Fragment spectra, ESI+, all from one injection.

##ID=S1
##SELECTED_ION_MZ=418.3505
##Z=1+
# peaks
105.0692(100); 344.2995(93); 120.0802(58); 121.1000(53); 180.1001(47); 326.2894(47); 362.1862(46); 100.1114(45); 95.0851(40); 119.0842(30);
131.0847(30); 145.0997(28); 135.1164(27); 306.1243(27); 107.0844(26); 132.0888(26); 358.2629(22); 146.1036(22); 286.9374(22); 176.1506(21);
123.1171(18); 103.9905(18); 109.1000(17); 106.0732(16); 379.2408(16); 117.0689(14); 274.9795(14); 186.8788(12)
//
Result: Fragments with one fitting formula: 145.0997 C11H13+, 135.1164 C10H15+, 131.0847 C10H11+, 121.1000 C9H13+, 120.0802 C8H10N+, 119.0842 C9H11+, 117.0689 C9H9+, 109.1000 C8H13+, 107.0844 C8H11+, 105.0692 C8H9+, 100.1114 C6H14N+, 95.0851 C7H11+. Possible markers: 120.0802 (phenylalanine immonium). Eluted at 1748 s.

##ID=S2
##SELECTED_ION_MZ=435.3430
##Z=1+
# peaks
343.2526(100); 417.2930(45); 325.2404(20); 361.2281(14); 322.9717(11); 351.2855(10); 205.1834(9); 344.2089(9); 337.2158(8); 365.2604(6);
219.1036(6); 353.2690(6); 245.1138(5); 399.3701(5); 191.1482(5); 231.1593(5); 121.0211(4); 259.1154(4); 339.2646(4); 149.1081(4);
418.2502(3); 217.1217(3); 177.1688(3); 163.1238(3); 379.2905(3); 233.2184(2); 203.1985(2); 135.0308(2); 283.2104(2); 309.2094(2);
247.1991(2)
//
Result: Composition C27H47O4+; not identified further. A better scan would help confirm this. Much of the strong signal is not assigned to this ion. Eluted at 1754 s.

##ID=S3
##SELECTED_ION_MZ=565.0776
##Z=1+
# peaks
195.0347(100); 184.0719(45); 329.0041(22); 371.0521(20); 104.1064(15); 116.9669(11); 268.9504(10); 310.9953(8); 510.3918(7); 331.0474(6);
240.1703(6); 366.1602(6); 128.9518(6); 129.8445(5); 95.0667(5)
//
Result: Ranked ion formulas (unconfirmed): C16H27N2O16P2+, score 0.63. Top candidate: [M+H]+ of C16H26N2O16P2. Assuming C16H27N2O16P2+: assigned ions: 184.0719 C5H15NO4P+, 104.1064 C5H14NO+. Eluted at 1761 s.

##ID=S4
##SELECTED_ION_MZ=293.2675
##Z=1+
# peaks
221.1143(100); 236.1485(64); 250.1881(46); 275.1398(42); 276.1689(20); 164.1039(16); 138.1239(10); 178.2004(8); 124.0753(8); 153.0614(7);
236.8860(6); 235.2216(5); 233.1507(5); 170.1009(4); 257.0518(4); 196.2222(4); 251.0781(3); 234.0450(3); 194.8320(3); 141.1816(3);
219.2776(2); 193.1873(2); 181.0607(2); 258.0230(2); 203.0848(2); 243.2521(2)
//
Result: Composition C17H33N4+; not identified further. A better scan would help confirm this. Much of the strong signal is not assigned to this ion. Eluted at 1763 s.

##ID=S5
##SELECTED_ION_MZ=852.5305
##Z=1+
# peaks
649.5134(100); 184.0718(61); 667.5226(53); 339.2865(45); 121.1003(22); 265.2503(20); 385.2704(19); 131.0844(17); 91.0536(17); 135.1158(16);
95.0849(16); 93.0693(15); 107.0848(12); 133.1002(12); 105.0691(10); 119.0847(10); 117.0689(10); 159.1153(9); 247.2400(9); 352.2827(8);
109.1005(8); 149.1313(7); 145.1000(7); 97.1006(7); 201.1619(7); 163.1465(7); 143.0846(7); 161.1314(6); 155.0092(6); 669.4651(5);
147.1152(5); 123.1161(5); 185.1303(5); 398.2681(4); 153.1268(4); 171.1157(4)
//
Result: C46H79NO11P+; most likely C46H78NO11P as [M+H]+. No structure assigned. Eluted at 1770 s.
Assigned peaks: 669.4651: C34H70O10P+ (loss of C12H9NO) | 398.2681: C25H36NO3+ | 352.2827: C21H38NO3+ | 339.2865: C21H39O3+ | 265.2503: C18H33O+ | 247.2400: C18H31+ | 201.1619: C15H21+ | 184.0718: C5H15NO4P+ | 171.1157: C13H15+ | 163.1465: C12H19+ | 161.1314: C12H17+ | 159.1153: C12H15+ | 155.0092: C3H8O5P+ | 153.1268: C10H17O+ | 149.1313: C11H17+ | 147.1152: C11H15+ | 145.1000: C11H13+ | 143.0846: C11H11+ | 135.1158: C10H15+ | 133.1002: C10H13+ | 131.0844: C10H11+ | 123.1161: C9H15+ | 121.1003: C9H13+ | 119.0847: C9H11+ | 117.0689: C9H9+ | 109.1005: C8H13+ | 107.0848: C8H11+ | 105.0691: C8H9+ | 97.1006: C7H13+ | 95.0849: C7H11+ | 93.0693: C7H9+ | 91.0536: C7H7+

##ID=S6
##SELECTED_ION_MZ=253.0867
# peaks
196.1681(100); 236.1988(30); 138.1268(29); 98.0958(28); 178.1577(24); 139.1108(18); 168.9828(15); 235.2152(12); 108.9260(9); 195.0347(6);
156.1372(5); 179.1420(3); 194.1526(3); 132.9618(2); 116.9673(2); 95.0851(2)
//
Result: Fragments with one fitting formula: 139.1108 C9H15O+. Eluted at 1771 s.

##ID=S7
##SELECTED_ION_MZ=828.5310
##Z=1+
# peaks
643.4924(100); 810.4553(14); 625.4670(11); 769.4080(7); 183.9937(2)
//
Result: C44H79NO11P+; most likely C44H78NO11P as [M+H]+. No structure assigned. Likely class: Glycerophospholipids. A better scan would help confirm this. Eluted at 1799 s.
Assigned peaks: 643.4924: C43H65NO3+• | 625.4670: C39H63NO5+•

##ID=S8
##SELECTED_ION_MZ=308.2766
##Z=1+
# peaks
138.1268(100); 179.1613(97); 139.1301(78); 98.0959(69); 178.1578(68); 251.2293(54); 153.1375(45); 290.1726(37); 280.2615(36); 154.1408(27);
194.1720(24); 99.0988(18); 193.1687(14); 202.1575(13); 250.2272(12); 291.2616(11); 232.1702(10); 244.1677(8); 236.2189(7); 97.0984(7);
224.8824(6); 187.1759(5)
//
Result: Fragments with one fitting formula: 98.0959 C6H12N+. Eluted at 1830 s.

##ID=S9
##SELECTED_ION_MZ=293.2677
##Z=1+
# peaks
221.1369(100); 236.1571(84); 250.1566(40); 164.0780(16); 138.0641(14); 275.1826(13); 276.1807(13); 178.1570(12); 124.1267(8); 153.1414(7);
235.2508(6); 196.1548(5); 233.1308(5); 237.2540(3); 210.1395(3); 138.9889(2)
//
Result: Composition C17H33N4+; not identified further. A better scan would help confirm this. Much of the strong signal is not assigned to this ion. Eluted at 1839 s.

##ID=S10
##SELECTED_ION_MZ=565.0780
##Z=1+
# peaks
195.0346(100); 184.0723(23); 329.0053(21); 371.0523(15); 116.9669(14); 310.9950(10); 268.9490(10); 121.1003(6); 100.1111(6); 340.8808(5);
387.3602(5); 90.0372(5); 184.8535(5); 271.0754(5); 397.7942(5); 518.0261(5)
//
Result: [M+H]+ of C16H26N2O16P2; a weak lead is dTDP-D-glucose, Cc1cn(C2CC(O)C(COP(=O)(O)OP(=O)(O)OC3OC(CO)C(O)C(O)C3O)O2)c(=O)[nH]c1=O or something close to it. A better scan would help confirm this. Eluted at 1853 s.
Candidates for C16H26N2O16P2 [M+H]+, with the chance of each: 0.52 dTDP-D-glucose, Cc1cn(C2CC(O)C(COP(=O)(O)OP(=O)(O)OC3OC(CO)C(O)C(O)C3O)O2)c(=O)[nH]c1=O | 0.48 not listed
Assigned peaks: 371.0523: C14H17N2O6P2+ (loss of C2H10O10) | 184.0723: C5H15NO4P+ | 121.1003: C9H13+ | 100.1111: C6H14N+

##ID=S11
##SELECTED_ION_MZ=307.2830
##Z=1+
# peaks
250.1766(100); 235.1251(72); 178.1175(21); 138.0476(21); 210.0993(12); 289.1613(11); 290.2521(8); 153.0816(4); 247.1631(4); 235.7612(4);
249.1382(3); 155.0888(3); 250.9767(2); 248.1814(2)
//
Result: Composition C18H35N4+; not identified further. A better scan would help confirm this. Much of the strong signal is not assigned to this ion. Eluted at 1861 s.

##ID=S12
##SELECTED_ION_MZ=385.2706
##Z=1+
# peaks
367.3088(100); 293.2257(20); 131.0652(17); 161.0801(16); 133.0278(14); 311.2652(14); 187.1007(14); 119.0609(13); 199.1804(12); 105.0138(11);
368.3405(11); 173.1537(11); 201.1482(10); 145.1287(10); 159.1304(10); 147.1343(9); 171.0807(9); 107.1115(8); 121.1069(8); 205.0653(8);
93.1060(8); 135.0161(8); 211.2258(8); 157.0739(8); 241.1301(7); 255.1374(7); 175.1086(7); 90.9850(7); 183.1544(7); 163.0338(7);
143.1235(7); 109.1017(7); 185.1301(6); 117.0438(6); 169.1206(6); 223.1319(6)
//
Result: Composition C25H37O3+; not identified further. A better scan would help confirm this. Much of the strong signal is not assigned to this ion. Eluted at 1865 s.

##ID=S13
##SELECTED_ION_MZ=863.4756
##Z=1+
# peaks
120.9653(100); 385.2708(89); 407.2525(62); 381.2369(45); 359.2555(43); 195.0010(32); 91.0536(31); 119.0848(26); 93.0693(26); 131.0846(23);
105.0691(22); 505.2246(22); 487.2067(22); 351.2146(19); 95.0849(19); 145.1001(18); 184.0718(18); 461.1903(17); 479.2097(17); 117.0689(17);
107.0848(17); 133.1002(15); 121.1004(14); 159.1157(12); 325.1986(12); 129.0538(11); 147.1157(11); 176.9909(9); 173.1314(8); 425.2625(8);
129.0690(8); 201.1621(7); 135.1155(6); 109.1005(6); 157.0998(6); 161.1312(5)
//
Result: Fragments with one fitting formula: 173.1314 C13H17+, 161.1312 C12H17+, 159.1157 C12H15+, 157.0998 C12H13+, 147.1157 C11H15+, 145.1001 C11H13+, 135.1155 C10H15+, 133.1002 C10H13+, 131.0846 C10H11+, 129.0690 C10H9+, 129.0538 C6H9O3+, 121.1004 C9H13+, 119.0848 C9H11+, 117.0689 C9H9+, 109.1005 C8H13+, 107.0848 C8H11+, 105.0691 C8H9+, 95.0849 C7H11+, 93.0693 C7H9+, 91.0536 C7H7+. Possible markers: 91.0536 (benzyl or tropylium). Eluted at 1866 s.

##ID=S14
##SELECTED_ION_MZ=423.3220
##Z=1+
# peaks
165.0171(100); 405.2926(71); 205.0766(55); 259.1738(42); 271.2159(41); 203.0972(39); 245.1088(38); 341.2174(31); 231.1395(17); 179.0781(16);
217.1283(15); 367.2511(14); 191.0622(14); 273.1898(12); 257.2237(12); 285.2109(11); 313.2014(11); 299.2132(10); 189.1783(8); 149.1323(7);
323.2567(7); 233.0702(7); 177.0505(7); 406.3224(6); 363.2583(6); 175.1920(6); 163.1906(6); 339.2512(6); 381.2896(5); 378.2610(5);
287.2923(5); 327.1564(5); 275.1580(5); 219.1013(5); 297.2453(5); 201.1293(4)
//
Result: Composition C29H43O2+; not identified further. A better scan would help confirm this. Much of the strong signal is not assigned to this ion. Eluted at 1871 s.

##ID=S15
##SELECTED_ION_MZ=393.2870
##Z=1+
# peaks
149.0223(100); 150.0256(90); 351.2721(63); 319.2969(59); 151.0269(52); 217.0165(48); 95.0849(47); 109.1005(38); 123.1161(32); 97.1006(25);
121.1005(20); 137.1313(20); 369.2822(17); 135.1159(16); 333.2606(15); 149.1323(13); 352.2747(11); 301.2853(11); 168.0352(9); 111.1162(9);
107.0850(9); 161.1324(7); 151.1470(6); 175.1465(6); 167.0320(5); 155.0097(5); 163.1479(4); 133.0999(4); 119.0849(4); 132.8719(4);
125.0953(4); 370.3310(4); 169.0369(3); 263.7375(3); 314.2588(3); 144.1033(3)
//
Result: Fragments with one fitting formula: 151.1470 C11H19+, 137.1313 C10H17+, 135.1159 C10H15+, 123.1161 C9H15+, 121.1005 C9H13+, 111.1162 C8H15+, 109.1005 C8H13+, 107.0850 C8H11+, 97.1006 C7H13+, 95.0849 C7H11+. Eluted at 1884 s.

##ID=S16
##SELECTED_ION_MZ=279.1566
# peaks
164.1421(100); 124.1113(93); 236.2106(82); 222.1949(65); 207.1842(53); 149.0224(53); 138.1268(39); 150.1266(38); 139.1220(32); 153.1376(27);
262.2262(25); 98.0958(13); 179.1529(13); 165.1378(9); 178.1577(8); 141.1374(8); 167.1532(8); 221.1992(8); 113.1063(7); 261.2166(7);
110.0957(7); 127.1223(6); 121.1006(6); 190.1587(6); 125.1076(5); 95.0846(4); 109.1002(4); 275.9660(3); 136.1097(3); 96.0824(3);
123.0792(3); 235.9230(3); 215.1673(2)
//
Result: Best ion formula, uncertain: C16H23O4+. Much of the strong signal is not assigned to this ion. Eluted at 1886 s.

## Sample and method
Sample origin: Mus musculus
Method: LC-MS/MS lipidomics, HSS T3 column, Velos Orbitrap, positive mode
Strain: C57BL/6J
Material: lung
Study: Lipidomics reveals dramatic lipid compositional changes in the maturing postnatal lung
